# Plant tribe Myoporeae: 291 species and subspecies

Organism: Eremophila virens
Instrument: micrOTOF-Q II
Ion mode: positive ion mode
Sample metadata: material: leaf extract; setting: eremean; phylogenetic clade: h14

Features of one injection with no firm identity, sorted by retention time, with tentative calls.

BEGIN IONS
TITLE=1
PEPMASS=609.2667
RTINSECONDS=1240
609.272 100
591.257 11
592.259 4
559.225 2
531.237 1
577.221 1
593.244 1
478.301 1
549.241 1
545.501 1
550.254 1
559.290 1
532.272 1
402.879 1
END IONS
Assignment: Ion formula probably C32H42NaO10+. A better scan would help confirm this.
Peak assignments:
- 549.241: C30H38NaO8+ (loss of C2H4O2)
- 591.257: C32H40NaO9+ (loss of H2O)
- 609.272: C32H42NaO10+ (precursor)

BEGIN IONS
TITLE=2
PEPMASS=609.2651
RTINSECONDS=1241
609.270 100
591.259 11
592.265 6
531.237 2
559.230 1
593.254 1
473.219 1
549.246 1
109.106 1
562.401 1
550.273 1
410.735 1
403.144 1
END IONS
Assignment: Ion formula probably C32H42NaO10+. A better scan would help confirm this.
Peak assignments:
- 549.246: C30H38NaO8+ (loss of C2H4O2)
- 591.259: C32H40NaO9+ (loss of H2O)
- 609.270: C32H42NaO10+ (precursor)

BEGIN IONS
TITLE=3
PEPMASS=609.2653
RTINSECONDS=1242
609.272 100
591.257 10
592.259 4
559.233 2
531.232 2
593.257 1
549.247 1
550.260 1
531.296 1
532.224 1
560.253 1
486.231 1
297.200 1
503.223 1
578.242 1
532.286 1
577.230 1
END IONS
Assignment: Ion formula probably C32H42NaO10+. A better scan would help confirm this.
Peak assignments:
- 591.257: C32H40NaO9+ (loss of H2O)
- 609.272: C32H42NaO10+ (precursor)

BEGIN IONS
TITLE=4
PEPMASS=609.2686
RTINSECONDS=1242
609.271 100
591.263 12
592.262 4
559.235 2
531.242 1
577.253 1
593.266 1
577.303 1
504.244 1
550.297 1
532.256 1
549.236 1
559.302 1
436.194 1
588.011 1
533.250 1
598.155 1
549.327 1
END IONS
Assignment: Ion formula probably C32H42NaO10+. A better scan would help confirm this.

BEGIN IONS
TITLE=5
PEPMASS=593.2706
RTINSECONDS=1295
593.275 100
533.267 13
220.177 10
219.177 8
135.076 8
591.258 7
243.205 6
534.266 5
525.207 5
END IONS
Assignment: Ion formula probably C32H42NaO9+. A better scan would help confirm this.
Peak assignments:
- 135.076: C7H12NaO+
- 525.207: C27H34NaO9+ (loss of C5H8)
- 593.275: C32H42NaO9+ (precursor)

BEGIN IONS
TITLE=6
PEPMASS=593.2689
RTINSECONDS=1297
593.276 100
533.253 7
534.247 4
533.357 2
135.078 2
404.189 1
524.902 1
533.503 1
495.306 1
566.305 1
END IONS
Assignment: Ion formula probably C32H42NaO9+. A better scan would help confirm this.

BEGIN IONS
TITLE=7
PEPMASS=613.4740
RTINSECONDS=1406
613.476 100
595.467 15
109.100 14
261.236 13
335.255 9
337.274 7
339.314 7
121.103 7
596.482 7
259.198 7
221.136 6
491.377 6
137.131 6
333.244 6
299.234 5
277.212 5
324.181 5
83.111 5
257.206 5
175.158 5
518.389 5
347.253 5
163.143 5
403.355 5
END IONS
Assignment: Ion formula probably C39H65O5+.
Peak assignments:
- 109.100: C8H13+
- 137.131: C10H17+
- 299.234: C21H31O+
- 333.244: C21H33O3+
- 335.255: C21H35O3+
- 337.274: C21H37O3+
- 403.355: C27H47O2+
- 491.377: C30H51O5+
- 595.467: C39H63O4+ (loss of H2O)
- 613.476: C39H65O5+ (precursor)

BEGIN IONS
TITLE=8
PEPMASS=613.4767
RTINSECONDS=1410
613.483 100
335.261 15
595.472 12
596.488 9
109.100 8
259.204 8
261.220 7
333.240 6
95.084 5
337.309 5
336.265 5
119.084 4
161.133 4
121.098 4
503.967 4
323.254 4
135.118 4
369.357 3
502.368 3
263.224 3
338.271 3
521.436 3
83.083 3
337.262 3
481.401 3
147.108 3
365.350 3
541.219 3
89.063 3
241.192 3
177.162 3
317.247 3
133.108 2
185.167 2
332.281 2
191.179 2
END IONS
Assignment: Ion formula probably C39H65O5+.
Peak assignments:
- 95.084: C7H11+
- 109.100: C8H13+
- 119.084: C9H11+
- 135.118: C10H15+
- 161.133: C12H17+
- 177.162: C13H21+
- 191.179: C14H23+
- 241.192: C18H25+
- 259.204: C18H27O+
- 261.220: C18H29O+
- 263.224: C14H31O4+
- 317.247: C21H33O2+
- 323.254: C20H35O3+
- 333.240: C21H33O3+
- 335.261: C21H35O3+
- 337.309: C22H41O2+
- 481.401: C33H53O2+
- 521.436: C36H57O2+ (loss of C3H8O3)
- 595.472: C39H63O4+ (loss of H2O)
- 613.483: C39H65O5+ (precursor)

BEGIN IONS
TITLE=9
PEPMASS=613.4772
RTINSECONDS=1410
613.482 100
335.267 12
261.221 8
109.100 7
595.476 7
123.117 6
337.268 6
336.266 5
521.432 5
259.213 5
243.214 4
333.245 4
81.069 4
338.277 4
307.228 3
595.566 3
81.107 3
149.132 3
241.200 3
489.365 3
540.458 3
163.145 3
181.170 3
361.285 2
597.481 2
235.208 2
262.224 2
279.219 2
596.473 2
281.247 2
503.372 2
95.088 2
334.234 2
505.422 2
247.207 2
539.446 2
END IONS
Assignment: Ion formula probably C39H65O5+. A better scan would help confirm this.
Peak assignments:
- 81.069: C6H9+
- 109.100: C8H13+
- 123.117: C9H15+
- 149.132: C11H17+
- 247.207: C17H27O+
- 261.221: C18H29O+
- 279.219: C14H31O5+
- 281.247: C18H33O2+
- 307.228: C19H31O3+
- 333.245: C21H33O3+
- 503.372: C31H51O5+
- 505.422: C32H57O4+
- 521.432: C36H57O2+ (loss of C3H8O3)
- 539.446: C36H59O3+ (loss of C3H6O2)
- 595.476: C39H63O4+ (loss of H2O)
- 613.482: C39H65O5+ (precursor)

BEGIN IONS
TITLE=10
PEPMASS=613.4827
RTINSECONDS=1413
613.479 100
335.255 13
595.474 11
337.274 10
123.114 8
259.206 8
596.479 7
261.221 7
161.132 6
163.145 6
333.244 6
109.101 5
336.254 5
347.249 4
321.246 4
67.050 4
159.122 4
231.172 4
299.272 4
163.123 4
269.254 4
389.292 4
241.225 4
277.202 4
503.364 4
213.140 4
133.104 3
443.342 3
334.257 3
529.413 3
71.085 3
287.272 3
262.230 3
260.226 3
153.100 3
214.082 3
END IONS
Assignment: Ion formula probably C39H65O5+.
Peak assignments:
- 71.085: C5H11+
- 109.101: C8H13+
- 161.132: C12H17+
- 231.172: C16H23O+
- 259.206: C18H27O+
- 261.221: C18H29O+
- 277.202: C14H29O5+
- 287.272: C21H35+
- 299.272: C22H35+
- 321.246: C20H33O3+
- 333.244: C21H33O3+
- 335.255: C21H35O3+
- 337.274: C21H37O3+
- 595.474: C39H63O4+ (loss of H2O)
- 613.479: C39H65O5+ (precursor)

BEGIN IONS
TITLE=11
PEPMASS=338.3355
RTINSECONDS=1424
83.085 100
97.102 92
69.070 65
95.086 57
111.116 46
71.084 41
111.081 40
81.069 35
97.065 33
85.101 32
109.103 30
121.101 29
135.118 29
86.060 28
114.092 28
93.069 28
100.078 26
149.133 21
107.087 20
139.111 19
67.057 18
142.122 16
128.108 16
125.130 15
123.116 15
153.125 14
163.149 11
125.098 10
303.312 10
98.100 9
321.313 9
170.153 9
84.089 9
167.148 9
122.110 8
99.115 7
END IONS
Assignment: Ion formula probably C22H44NO+.
Peak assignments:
- 69.070: C5H9+
- 71.084: C5H11+
- 81.069: C6H9+
- 83.085: C6H11+
- 85.101: C6H13+
- 86.060: C4H8NO+
- 93.069: C7H9+
- 95.086: C7H11+
- 97.065: C6H9O+
- 97.102: C7H13+
- 107.087: C8H11+
- 109.103: C8H13+
- 111.081: C7H11O+
- 111.116: C8H15+
- 114.092: C6H12NO+
- 121.101: C9H13+
- 123.116: C9H15+
- 128.108: C7H14NO+
- 135.118: C10H15+
- 139.111: C9H15O+
- 142.122: C8H16NO+
- 149.133: C11H17+
- 153.125: C10H17O+
- 163.149: C12H19+
- 170.153: C10H20NO+
- 321.313: C22H41O+ (loss of NH3)

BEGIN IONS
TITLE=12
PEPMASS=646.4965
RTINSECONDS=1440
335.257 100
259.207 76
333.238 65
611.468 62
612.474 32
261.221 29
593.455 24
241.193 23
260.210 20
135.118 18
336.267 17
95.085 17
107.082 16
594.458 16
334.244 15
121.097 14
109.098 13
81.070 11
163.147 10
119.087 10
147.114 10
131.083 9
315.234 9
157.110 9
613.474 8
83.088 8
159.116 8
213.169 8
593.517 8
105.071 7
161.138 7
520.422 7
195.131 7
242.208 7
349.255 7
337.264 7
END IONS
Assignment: Ion formula probably C39H68NO6+.
Peak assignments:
- 81.070: C6H9+
- 95.085: C7H11+
- 105.071: C8H9+
- 119.087: C9H11+
- 135.118: C10H15+
- 159.116: C12H15+
- 163.147: C12H19+
- 241.193: C18H25+
- 259.207: C18H27O+
- 261.221: C18H29O+
- 315.234: C21H31O2+
- 335.257: C21H35O3+
- 336.267: C24H34N+
- 593.455: C39H61O4+ (loss of 2 H2O + NH3)
- 594.458: C38H60NO4+ (loss of CH8O2)
- 611.468: C39H63O5+ (loss of H2O + NH3)

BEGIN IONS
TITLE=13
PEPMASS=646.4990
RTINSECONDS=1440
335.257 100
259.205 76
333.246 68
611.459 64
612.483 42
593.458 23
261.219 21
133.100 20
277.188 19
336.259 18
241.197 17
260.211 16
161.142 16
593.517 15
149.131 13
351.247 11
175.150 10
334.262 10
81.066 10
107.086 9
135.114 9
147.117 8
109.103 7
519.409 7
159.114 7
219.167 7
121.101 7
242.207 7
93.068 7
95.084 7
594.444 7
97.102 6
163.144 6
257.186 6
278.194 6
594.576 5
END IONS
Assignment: Ion formula probably C39H68NO6+.
Peak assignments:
- 95.084: C7H11+
- 97.102: C7H13+
- 107.086: C8H11+
- 109.103: C8H13+
- 121.101: C9H13+
- 133.100: C10H13+
- 147.117: C11H15+
- 149.131: C11H17+
- 241.197: C18H25+
- 259.205: C18H27O+
- 261.219: C18H29O+
- 334.262: C17H36NO5+
- 335.257: C21H35O3+
- 519.409: C32H55O5+
- 593.458: C39H61O4+ (loss of 2 H2O + NH3)
- 594.444: C38H60NO4+ (loss of CH8O2)
- 611.459: C39H63O5+ (loss of H2O + NH3)

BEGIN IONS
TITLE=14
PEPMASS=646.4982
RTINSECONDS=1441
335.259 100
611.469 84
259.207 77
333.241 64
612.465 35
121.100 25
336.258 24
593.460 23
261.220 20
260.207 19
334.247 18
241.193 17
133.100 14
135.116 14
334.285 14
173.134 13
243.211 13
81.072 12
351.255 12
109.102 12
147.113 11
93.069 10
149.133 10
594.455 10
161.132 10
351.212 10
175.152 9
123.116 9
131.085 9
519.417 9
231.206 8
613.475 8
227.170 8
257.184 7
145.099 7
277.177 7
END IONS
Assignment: Ion formula probably C39H68NO6+.
Peak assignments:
- 81.072: C6H9+
- 93.069: C7H9+
- 109.102: C8H13+
- 121.100: C9H13+
- 123.116: C9H15+
- 131.085: C10H11+
- 133.100: C10H13+
- 135.116: C10H15+
- 145.099: C11H13+
- 149.133: C11H17+
- 161.132: C12H17+
- 241.193: C18H25+
- 243.211: C18H27+
- 259.207: C18H27O+
- 261.220: C18H29O+
- 277.177: C17H25O3+
- 333.241: C21H33O3+
- 335.259: C21H35O3+
- 351.255: C21H35O4+
- 519.417: C36H55O2+
- 593.460: C39H61O4+ (loss of 2 H2O + NH3)
- 594.455: C38H60NO4+ (loss of CH8O2)
- 611.469: C39H63O5+ (loss of H2O + NH3)
- 612.465: C38H62NO5+ (loss of CH6O)

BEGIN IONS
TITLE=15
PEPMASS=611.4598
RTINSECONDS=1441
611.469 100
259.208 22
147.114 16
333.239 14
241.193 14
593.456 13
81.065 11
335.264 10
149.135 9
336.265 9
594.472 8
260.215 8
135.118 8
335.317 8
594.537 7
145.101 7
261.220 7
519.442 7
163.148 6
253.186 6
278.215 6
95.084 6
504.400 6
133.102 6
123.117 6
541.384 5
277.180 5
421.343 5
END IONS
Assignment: Ion formula probably C39H63O5+.
Peak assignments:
- 95.084: C7H11+
- 123.117: C9H15+
- 133.102: C10H13+
- 135.118: C10H15+
- 145.101: C11H13+
- 163.148: C12H19+
- 241.193: C18H25+
- 259.208: C18H27O+
- 261.220: C18H29O+
- 277.180: C17H25O3+
- 333.239: C21H33O3+
- 421.343: C30H45O+
- 519.442: C33H59O4+ (loss of C6H4O)
- 541.384: C34H53O5+ (loss of C5H10)
- 593.456: C39H61O4+ (loss of H2O)
- 611.469: C39H63O5+ (precursor)

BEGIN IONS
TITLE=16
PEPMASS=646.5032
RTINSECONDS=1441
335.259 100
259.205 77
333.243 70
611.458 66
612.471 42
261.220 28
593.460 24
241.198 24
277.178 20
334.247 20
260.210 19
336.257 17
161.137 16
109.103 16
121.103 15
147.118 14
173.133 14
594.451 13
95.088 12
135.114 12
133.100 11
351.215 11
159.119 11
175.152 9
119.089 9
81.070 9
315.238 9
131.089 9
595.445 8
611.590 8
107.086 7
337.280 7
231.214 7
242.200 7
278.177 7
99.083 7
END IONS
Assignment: Ion formula probably C39H68NO6+.
Peak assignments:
- 81.070: C6H9+
- 107.086: C8H11+
- 109.103: C8H13+
- 121.103: C9H13+
- 133.100: C10H13+
- 147.118: C11H15+
- 173.133: C13H17+
- 259.205: C18H27O+
- 261.220: C18H29O+
- 277.178: C17H25O3+
- 278.177: C16H24NO3+
- 333.243: C21H33O3+
- 335.259: C21H35O3+
- 351.215: C20H31O5+
- 593.460: C39H61O4+ (loss of 2 H2O + NH3)
- 594.451: C38H60NO4+ (loss of CH8O2)
